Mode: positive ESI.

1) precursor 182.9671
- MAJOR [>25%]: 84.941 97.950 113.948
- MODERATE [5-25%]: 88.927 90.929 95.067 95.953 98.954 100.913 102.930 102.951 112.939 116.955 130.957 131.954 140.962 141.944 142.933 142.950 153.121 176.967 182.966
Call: Likely inorganic or metal-containing ion. (p = 0.65). Retention 1.2 min.

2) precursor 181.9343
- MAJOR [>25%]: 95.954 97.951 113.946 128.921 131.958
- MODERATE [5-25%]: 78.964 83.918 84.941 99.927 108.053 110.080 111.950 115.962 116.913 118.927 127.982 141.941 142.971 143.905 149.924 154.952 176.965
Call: Likely inorganic or metal-containing ion. (p = 0.65). Retention 1.4 min.

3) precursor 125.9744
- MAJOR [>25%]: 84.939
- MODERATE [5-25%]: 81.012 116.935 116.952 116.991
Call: Likely inorganic or metal-containing ion. (p = 0.65). Retention 2.0 min.

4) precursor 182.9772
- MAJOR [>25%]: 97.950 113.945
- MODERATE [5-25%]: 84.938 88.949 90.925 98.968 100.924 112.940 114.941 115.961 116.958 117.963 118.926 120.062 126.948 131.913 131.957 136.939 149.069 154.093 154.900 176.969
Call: Likely inorganic or metal-containing ion. (p = 0.65). Retention 2.3 min.

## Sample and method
Mass spectrometer: maXis
This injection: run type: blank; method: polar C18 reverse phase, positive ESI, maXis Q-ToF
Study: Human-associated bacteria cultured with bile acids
